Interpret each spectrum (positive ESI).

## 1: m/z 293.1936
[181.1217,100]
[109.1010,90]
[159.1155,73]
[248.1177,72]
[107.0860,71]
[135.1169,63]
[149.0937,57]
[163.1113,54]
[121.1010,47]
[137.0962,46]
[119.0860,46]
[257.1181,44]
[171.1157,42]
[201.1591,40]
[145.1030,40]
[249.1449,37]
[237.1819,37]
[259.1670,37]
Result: By mass alone: 137.0962 C9H13O+, 135.1169 C10H15+, 119.0860 C9H11+, 109.1010 C8H13+, 107.0860 C8H11+. Formula: undetermined. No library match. RT 210 s.

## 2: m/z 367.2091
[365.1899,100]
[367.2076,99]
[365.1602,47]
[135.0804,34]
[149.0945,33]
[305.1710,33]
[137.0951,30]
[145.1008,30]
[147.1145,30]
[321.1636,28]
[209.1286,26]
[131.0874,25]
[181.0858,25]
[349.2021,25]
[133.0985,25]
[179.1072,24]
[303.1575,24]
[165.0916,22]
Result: By mass alone: 165.0916 C10H13O2+, 135.0804 C9H11O+. Formula: undetermined. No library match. RT 212 s.

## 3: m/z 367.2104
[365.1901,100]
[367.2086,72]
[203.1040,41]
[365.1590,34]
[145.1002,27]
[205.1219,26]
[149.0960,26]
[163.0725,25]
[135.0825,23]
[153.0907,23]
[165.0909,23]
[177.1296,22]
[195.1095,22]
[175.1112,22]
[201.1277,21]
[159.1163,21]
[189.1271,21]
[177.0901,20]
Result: By mass alone: 159.1163 C12H15+, 149.0960 C10H13O+. Formula: undetermined. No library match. RT 213 s.

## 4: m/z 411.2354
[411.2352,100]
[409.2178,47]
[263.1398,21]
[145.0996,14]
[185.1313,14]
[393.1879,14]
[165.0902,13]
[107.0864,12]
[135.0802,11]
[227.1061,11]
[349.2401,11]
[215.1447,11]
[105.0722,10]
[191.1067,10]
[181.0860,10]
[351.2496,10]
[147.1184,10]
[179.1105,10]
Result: Formula: undetermined. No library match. RT 213 s.

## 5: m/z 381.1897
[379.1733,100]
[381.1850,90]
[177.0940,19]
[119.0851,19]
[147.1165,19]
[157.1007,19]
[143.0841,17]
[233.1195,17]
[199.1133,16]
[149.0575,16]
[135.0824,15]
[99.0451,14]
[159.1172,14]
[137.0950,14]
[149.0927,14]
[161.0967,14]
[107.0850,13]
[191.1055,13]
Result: By mass alone: 159.1172 C12H15+, 157.1007 C12H13+, 147.1165 C11H15+, 119.0851 C9H11+, 107.0850 C8H11+. Formula: undetermined. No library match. RT 213 s.

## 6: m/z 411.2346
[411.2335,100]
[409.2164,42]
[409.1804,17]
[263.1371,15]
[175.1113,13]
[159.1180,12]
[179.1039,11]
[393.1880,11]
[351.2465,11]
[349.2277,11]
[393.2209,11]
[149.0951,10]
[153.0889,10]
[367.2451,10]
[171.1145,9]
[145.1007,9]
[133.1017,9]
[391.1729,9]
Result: Losses from the precursor: CO2 to 367.2451. Formula: undetermined. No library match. RT 214 s.

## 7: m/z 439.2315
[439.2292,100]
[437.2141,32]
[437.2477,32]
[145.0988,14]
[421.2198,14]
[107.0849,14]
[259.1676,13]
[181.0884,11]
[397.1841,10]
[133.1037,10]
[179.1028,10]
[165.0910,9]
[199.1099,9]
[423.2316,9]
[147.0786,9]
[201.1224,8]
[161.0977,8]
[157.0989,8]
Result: Ion formula probably C21H36NaO8+. This scan alone may not settle the call. RT 215 s.

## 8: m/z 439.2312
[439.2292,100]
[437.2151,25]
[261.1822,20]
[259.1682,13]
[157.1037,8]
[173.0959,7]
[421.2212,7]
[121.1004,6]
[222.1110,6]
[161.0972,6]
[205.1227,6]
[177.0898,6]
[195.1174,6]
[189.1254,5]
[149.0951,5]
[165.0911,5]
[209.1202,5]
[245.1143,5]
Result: Ion formula probably C21H36NaO8+. This scan alone may not settle the call. RT 215 s.

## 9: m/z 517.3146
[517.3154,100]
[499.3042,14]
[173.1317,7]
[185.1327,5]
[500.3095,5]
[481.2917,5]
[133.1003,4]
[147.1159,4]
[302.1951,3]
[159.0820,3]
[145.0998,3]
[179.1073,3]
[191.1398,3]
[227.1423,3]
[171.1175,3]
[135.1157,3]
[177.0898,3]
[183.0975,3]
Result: Ion formula probably C30H45O7+. RT 218 s.

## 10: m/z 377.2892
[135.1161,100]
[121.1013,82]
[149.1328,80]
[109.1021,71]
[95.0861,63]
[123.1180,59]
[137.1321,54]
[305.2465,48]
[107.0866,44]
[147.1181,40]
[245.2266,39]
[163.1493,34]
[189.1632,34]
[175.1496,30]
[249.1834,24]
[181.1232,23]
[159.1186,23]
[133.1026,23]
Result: Ion formula probably C20H41O6+. Another ion of the same compound would help confirm this. RT 223 s.
Peak assignments: 95.0861 C7H11+; 135.1161 C10H15+; 137.1321 C10H17+; 149.1328 C11H17+; 189.1632 C14H21+; 245.2266 C18H29+; 305.2465 C20H33O2+ (loss of H8O4)

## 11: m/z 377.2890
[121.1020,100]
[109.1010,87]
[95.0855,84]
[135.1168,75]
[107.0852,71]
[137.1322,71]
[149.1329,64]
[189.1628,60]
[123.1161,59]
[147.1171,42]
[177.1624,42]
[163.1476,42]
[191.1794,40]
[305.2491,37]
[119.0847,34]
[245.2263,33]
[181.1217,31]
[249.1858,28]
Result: Ion formula probably C20H41O6+. Another ion of the same compound would help confirm this. RT 224 s.
Peak assignments: 95.0855 C7H11+; 107.0852 C8H11+; 109.1010 C8H13+; 119.0847 C9H11+; 123.1161 C9H15+; 135.1168 C10H15+; 137.1322 C10H17+; 147.1171 C11H15+; 149.1329 C11H17+; 163.1476 C12H19+; 181.1217 C11H17O2+; 189.1628 C14H21+; 191.1794 C14H23+; 245.2263 C18H29+

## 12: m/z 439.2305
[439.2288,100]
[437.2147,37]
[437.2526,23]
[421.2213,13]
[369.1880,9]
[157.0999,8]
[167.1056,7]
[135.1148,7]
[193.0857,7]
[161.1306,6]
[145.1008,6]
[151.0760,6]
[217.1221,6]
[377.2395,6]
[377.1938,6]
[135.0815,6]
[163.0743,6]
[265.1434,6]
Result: Ion formula probably C21H36NaO8+. RT 224 s.
Peak assignments: 151.0760 C9H11O2+; 163.0743 C10H11O2+; 167.1056 C10H15O2+; 193.0857 C11H13O3+; 217.1221 C14H17O2+; 265.1434 C15H21O4+; 369.1880 C17H30NaO7+ (loss of C4H6O); 421.2213 C21H34NaO7+ (loss of H2O); 439.2288 C21H36NaO8+ precursor

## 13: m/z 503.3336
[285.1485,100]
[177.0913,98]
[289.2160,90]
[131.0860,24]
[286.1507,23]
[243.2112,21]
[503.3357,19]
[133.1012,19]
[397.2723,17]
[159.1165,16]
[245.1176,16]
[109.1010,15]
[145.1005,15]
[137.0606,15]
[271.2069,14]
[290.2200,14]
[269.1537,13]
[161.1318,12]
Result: Ion formula probably C30H47O6+. This scan alone may not settle the call. RT 228 s.
Peak assignments: 109.1010 C8H13+; 131.0860 C10H11+; 137.0606 C8H9O2+; 159.1165 C12H15+; 161.1318 C12H17+; 177.0913 C11H13O2+; 243.2112 C18H27+; 245.1176 C15H17O3+; 269.1537 C18H21O2+; 285.1485 C18H21O3+; 289.2160 C19H29O2+; 397.2723 C26H37O3+; 503.3357 C30H47O6+ precursor

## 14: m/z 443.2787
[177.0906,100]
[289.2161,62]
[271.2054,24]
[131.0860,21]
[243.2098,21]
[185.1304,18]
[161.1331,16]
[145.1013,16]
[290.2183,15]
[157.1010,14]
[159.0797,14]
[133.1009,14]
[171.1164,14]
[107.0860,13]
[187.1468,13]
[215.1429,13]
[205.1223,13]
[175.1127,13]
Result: The ion is C27H39O5+. This scan alone may not settle the call. RT 229 s.
Peak assignments: 107.0860 C8H11+; 131.0860 C10H11+; 157.1010 C12H13+; 159.0797 C11H11O+; 161.1331 C12H17+; 171.1164 C13H15+; 177.0906 C11H13O2+; 205.1223 C13H17O2+; 215.1429 C15H19O+; 243.2098 C18H27+; 271.2054 C19H27O+; 289.2161 C19H29O2+

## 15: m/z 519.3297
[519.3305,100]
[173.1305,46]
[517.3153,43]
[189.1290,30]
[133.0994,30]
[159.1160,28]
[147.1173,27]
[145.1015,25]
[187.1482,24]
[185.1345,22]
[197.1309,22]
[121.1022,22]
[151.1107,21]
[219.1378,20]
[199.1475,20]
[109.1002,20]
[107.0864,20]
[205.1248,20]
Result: Ion formula probably C30H47O7+. RT 230 s.
Peak assignments: 107.0864 C8H11+; 109.1002 C8H13+; 147.1173 C11H15+; 151.1107 C10H15O+; 159.1160 C12H15+; 187.1482 C14H19+; 199.1475 C15H19+; 219.1378 C14H19O2+; 519.3305 C30H47O7+ precursor

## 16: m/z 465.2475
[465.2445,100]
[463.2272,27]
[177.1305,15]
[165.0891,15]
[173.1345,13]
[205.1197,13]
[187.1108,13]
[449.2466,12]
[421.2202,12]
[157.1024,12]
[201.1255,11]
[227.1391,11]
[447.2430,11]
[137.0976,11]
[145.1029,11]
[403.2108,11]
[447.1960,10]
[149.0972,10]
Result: Ion formula probably C23H38NaO8+. This scan alone may not settle the call. RT 231 s.

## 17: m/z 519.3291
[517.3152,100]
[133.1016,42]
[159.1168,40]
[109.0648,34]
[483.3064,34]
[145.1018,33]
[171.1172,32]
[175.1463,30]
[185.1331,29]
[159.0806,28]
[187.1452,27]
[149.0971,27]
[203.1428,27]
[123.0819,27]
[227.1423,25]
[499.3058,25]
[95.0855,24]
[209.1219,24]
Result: Ion formula probably C28H48NaO7+. This scan alone may not settle the call. RT 233 s.
Peak assignments: 95.0855 C7H11+; 109.0648 C7H9O+; 159.0806 C11H11O+; 159.1168 C12H15+; 171.1172 C13H15+; 185.1331 C14H17+; 203.1428 C14H19O+; 227.1423 C16H19O+

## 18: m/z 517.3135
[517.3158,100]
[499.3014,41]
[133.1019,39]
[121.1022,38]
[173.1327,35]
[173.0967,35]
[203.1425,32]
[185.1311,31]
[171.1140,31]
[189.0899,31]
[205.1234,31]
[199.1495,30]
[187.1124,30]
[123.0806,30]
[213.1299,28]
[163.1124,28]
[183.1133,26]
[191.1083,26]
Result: The ion is C30H45O7+. This scan alone may not settle the call. RT 233 s.

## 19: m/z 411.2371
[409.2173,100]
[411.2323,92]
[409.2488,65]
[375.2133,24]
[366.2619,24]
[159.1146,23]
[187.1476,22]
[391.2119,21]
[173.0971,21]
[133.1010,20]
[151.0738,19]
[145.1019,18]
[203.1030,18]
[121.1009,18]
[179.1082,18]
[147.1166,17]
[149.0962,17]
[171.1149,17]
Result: By mass alone: 149.0962 C10H13O+, 147.1166 C11H15+. Formula: undetermined. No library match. RT 234 s.

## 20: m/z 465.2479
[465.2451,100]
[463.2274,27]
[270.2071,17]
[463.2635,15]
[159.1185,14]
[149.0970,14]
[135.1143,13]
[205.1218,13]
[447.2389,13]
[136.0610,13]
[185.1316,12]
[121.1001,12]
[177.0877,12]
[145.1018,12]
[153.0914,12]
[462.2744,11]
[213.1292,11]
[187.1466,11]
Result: Ion formula probably C25H37O8+. RT 234 s.

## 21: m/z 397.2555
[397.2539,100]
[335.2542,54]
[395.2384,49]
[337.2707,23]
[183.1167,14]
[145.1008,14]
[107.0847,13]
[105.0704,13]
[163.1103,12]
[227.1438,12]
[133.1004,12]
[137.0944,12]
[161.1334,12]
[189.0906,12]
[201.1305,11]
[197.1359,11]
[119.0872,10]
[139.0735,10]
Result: By mass alone: 107.0847 C8H11+, 105.0704 C8H9+. Formula: undetermined. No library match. RT 238 s.

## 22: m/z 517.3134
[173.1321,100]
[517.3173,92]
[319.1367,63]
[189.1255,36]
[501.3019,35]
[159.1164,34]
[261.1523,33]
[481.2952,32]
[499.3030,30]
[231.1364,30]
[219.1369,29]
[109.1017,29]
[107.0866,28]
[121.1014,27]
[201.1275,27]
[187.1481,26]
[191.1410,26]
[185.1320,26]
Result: Ion formula probably C30H45O7+. RT 239 s.
Peak assignments: 109.1017 C8H13+; 159.1164 C12H15+; 173.1321 C13H17+; 185.1320 C14H17+; 187.1481 C14H19+; 201.1275 C14H17O+; 219.1369 C14H19O2+; 481.2952 C30H41O5+ (loss of 2 H2O); 499.3030 C30H43O6+ (loss of H2O); 517.3173 C30H45O7+ precursor

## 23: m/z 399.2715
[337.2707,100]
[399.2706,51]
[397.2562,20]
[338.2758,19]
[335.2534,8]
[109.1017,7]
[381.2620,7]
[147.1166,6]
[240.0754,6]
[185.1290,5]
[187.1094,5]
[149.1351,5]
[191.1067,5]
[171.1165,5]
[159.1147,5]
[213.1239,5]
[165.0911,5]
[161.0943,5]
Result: Ion formula probably C20H40NaO6+. This scan alone may not settle the call. RT 240 s.
Peak assignments: 109.1017 C8H13+; 147.1166 C11H15+; 165.0911 C10H13O2+; 171.1165 C13H15+; 191.1067 C12H15O2+; 337.2707 C19H38NaO3+ (loss of CH2O3); 381.2620 C20H38NaO5+ (loss of H2O); 399.2706 C20H40NaO6+ precursor

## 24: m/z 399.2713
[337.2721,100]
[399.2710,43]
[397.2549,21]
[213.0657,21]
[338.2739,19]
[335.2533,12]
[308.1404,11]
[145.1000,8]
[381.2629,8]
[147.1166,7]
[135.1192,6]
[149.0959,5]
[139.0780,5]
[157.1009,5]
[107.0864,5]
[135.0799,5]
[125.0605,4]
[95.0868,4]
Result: Likely formula C20H40O6 ([M+Na]+, ion C20H40NaO6+). RT 241 s.
Candidates for C20H40O6 [M+Na]+, with the chance of each: 0.05 3,6,8,11-Tetrahydroxy-16,17-dimethyloctadecanoic acid, CC(C)C(C)CCCCC(O)CCC(O)CC(O)CCC(O)CC(=O)O; 0.95 other
Peak assignments: 107.0864 C8H11+; 125.0605 C7H9O2+; 135.0799 C9H11O+; 147.1166 C11H15+; 149.0959 C10H13O+; 157.1009 C12H13+; 337.2721 C19H38NaO3+ (loss of CH2O3); 399.2710 C20H40NaO6+ precursor

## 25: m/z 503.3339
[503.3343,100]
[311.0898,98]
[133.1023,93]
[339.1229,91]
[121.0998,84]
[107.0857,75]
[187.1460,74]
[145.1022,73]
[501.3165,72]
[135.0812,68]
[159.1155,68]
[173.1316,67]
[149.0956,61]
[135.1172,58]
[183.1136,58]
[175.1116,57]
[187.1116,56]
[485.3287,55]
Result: Ion formula probably C30H47O6+. This scan alone may not settle the call. RT 243 s.

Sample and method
Sample origin: Atta texana
MS platform: maXis
Study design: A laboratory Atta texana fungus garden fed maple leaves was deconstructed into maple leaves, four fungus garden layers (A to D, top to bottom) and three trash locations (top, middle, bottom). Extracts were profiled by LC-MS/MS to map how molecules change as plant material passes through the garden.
Run details: method: C18 reversed phase LC, maXis Q-TOF, ESI positive; setting: fungus garden layer A; material: fungus garden; extract: dichloromethane-methanol (2:1)
Project: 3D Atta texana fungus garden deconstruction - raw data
Tags: Atta texana, Fungus-growing Atta texana
Accession: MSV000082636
